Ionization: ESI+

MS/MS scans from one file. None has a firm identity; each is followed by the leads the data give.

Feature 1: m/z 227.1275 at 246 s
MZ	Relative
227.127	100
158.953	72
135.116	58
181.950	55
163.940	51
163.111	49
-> The ion is C12H19O4+. This scan alone may not settle the call.

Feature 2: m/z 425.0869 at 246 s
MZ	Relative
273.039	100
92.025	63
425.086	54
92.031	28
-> Likely formula C22H16O9 ([M+H]+, ion C22H17O9+). Class: Flavonoids. This scan alone may not settle the call. (p = 0.93).
Ranked candidates for C22H16O9 [M+H]+: O=c1oc2cc(O)c3c(c2c2cc(O)c(O)cc12)OC(c1ccc(O)c(O)c1)C(O)C3 0.43; something else 0.57
Peaks: 92.025: C6H4O+•; 273.039: C14H9O6+; 425.086: precursor

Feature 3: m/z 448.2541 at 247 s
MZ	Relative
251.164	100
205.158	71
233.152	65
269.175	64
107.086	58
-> [M+NH4]+ of C21H34O9; a weak lead is CC1=C2CC(O)(C(C)(C)O)C(OC3OC(CO)C(O)C(O)C3O)CC(C)C2CC1=O or something close to it. Class: Prenol lipids. (p = 0.68).
Ranked candidates for C21H34O9 [M+NH4]+: CC1=C2CC(O)(C(C)(C)O)C(OC3OC(CO)C(O)C(O)C3O)CC(C)C2CC1=O 0.68; something else 0.32
Peaks: 107.086: C8H11+; 205.158: C14H21O+; 251.164: C15H23O3+; 269.175: C15H25O4+

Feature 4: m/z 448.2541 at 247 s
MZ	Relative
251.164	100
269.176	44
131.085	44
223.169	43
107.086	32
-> Likely formula C21H34O9 ([M+NH4]+, ion C21H38NO9+). (p = 0.84).
Ranked candidates for C21H34O9 [M+NH4]+: CC1CC2OC(=O)C(C)C2CC2(C)C(OC3OC(CO)C(O)C(O)C3O)OCCC12 0.26; something else 0.74
Peaks: 107.086: C8H11+; 131.085: C10H11+; 223.169: C14H23O2+; 251.164: C15H23O3+

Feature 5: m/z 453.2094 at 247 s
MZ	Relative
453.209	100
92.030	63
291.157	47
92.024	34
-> The ion is C21H34NaO9+. Class: Prenol lipids. This ion alone may not settle the call. (p = 0.97).
Peaks: 291.157: C15H24NaO4+; 453.209: precursor

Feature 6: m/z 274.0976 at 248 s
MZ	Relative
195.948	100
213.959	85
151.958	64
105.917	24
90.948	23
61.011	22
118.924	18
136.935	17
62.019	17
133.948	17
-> Likely inorganic or metal-containing ion. (p = 0.80)

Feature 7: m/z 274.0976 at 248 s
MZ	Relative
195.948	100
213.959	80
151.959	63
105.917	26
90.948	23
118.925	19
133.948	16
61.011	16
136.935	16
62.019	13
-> Likely inorganic or metal-containing ion. (p = 0.80)

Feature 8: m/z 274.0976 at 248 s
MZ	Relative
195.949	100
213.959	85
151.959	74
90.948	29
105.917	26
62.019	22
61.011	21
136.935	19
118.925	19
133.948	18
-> Likely inorganic or metal-containing ion. (p = 0.80)

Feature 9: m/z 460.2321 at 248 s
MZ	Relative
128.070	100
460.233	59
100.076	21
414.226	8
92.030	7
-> Best ion formula, uncertain: C25H34NO7+. (p = 0.54).
Peaks: 100.076: C5H10NO+; 128.070: C6H10NO2+; 460.233: precursor

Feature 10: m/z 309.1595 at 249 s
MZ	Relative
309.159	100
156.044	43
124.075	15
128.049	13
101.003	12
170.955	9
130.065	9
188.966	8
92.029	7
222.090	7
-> Best ion formula, uncertain: C19H21N2O2+. (p = 0.58).
Peaks: 124.075: C7H10NO+; 128.049: C9H6N+; 130.065: C9H8N+; 156.044: C10H6NO+; 309.159: precursor

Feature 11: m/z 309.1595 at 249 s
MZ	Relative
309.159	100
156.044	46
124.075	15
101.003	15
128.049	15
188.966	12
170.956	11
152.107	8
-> Best ion formula, uncertain: C19H21N2O2+. (p = 0.58).
Peaks: 124.075: C7H10NO+; 128.049: C9H6N+; 152.107: C9H14NO+; 156.044: C10H6NO+; 309.159: precursor

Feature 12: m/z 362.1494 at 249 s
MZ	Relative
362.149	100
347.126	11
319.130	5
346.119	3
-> Likely formula C21H19N3O3 ([M+H]+, ion C21H20N3O3+). (p = 0.89).
Ranked candidates for C21H19N3O3 [M+H]+: COc1ccc(-c2ccc3nnc(-c4ccc(C)cc4OC)n3c2)cc1O 0.13; COc1ccc(-n2nc(C)c3c(-c4ccc(O)c(OC)c4)ccnc32)cc1 0.05; something else 0.82
Peaks: 346.119: C20H16N3O3+ (CH4 lost); 347.126: C20H17N3O3+•; 362.149: precursor

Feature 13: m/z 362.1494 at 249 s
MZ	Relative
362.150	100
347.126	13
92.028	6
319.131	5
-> Likely formula C21H19N3O3 ([M+H]+, ion C21H20N3O3+). This scan alone may not settle the call. (p = 0.83).
Ranked candidates for C21H19N3O3 [M+H]+: COc1ccc(-c2ccc3nnc(-c4ccc(C)cc4OC)n3c2)cc1O 0.11; COc1ccc(-n2nc(C)c3c(-c4ccc(O)c(OC)c4)ccnc32)cc1 0.04; something else 0.85
Peaks: 319.131: C19H17N3O2+•; 347.126: C20H17N3O3+•; 362.150: precursor

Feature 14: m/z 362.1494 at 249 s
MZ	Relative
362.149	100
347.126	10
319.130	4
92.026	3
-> Likely formula C21H19N3O3 ([M+H]+, ion C21H20N3O3+). This scan alone may not settle the call. (p = 0.83).
Ranked candidates for C21H19N3O3 [M+H]+: COc1ccc(-c2ccc3nnc(-c4ccc(C)cc4OC)n3c2)cc1O 0.11; COc1ccc(-n2nc(C)c3c(-c4ccc(O)c(OC)c4)ccnc32)cc1 0.04; something else 0.85
Peaks: 92.026: C6H4O+•; 347.126: C20H17N3O3+•; 362.149: precursor

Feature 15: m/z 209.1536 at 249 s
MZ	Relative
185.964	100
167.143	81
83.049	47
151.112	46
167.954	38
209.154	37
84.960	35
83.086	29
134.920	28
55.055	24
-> Best ion formula, uncertain: C13H21O2+. (p = 0.66).
Peaks: 55.055: C4H7+; 83.049: C5H7O+; 83.086: C6H11+; 151.112: C10H15O+ (C3H6O lost); 167.143: C11H19O+ (C2H2O lost); 209.154: precursor

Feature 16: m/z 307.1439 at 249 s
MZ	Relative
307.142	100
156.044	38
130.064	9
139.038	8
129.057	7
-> Likely formula C19H18N2O2 ([M+H]+, ion C19H19N2O2+). (p = 0.88).
Ranked candidates for C19H18N2O2 [M+H]+: Cc1ccccc1C(O)CNC(=O)c1ccc2ncccc2c1 0.26; something else 0.74
Peaks: 129.057: C9H7N+•; 130.064: C9H8N+; 156.044: C10H6NO+; 307.142: precursor

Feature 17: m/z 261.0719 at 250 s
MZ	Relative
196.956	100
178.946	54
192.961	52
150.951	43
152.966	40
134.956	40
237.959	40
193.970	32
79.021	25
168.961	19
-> Likely iron adduct ion: FeC9H21N2OS+. (p = 0.52)

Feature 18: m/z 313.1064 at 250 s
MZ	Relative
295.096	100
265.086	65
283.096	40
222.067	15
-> Likely formula C18H16O5 ([M+H]+, ion C18H17O5+). (p = 0.82).
Peaks: 222.067: C15H10O2+•; 265.086: C17H13O3+ (CH4O2 lost); 283.096: C17H15O4+ (CH2O lost); 295.096: C18H15O4+ (H2O lost)

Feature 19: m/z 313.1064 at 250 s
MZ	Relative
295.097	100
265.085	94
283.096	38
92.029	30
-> Likely formula C18H16O5 ([M+H]+, ion C18H17O5+). (p = 0.71).
Peaks: 265.085: C17H13O3+ (CH4O2 lost); 283.096: C17H15O4+ (CH2O lost); 295.097: C18H15O4+ (H2O lost)

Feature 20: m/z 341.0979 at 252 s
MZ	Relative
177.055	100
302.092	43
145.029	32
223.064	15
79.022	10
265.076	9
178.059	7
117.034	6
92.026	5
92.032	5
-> Best ion formula, uncertain: C14H17N2O8+. (p = 0.54).
Peaks: 117.034: C8H5O+; 145.029: C9H5O2+; 177.055: C10H9O3+

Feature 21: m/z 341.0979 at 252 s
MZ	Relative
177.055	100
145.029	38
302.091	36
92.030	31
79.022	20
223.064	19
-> Best ion formula, uncertain: C14H17N2O8+. (p = 0.54).
Peaks: 145.029: C9H5O2+; 177.055: C10H9O3+

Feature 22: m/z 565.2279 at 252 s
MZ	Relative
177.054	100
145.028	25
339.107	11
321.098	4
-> Likely formula C28H36O12 ([M+H]+, ion C28H37O12+). (p = 0.81).
Ranked candidates for C28H36O12 [M+H]+: COc1cc(C=CC(=O)OCC2OC(OCCC=CCC3C(=O)CCC3CC(=O)O)C(O)C(O)C2O)ccc1O 0.48; something else 0.52
Peaks: 145.028: C9H5O2+; 177.054: C10H9O3+; 339.107: C16H19O8+

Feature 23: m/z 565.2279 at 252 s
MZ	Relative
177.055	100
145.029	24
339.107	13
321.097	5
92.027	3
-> Likely formula C28H36O12 ([M+H]+, ion C28H37O12+). (p = 0.81).
Ranked candidates for C28H36O12 [M+H]+: COc1cc(C=CC(=O)OCC2OC(OCCC=CCC3C(=O)CCC3CC(=O)O)C(O)C(O)C2O)ccc1O 0.48; something else 0.52
Peaks: 145.029: C9H5O2+; 177.055: C10H9O3+; 321.097: C16H17O7+; 339.107: C16H19O8+

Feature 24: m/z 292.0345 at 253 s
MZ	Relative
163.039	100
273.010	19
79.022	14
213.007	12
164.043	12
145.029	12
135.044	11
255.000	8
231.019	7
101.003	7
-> Tentative formulas, best first: C8H16KNO6P+ (58% of fragment height). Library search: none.

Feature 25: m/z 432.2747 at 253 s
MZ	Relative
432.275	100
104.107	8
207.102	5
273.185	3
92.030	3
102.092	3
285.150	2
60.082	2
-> Best ion formula, uncertain: C25H38NO5+. (p = 0.51).
Peaks: 60.082: C3H10N+; 102.092: C5H12NO+; 104.107: C5H14NO+; 207.102: C12H15O3+; 273.185: C18H25O2+; 432.275: precursor

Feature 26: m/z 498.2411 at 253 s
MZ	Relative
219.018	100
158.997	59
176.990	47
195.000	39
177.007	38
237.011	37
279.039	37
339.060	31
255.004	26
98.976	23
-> No formula scored well. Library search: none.

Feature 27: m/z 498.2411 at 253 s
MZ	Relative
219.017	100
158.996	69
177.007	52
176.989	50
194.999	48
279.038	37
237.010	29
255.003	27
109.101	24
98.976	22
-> Low-mass fragments fit 109.101 C8H13+. No formula scored well. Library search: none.

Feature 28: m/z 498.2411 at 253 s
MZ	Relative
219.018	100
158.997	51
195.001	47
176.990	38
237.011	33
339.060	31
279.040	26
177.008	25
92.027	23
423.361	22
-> No formula scored well. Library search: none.

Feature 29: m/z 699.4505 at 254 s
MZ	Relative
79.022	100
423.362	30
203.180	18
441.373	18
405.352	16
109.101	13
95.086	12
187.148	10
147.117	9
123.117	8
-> Low-mass fragments fit 147.117 C11H15+, 123.117 C9H15+, 109.101 C8H13+, 95.086 C7H11+. No formula scored well. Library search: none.

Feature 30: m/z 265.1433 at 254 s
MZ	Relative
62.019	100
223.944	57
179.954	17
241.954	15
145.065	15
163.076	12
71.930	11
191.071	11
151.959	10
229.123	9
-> Best ion formula, uncertain: C15H21O4+. Some main peaks are unassigned, so the spectrum may be mixed.
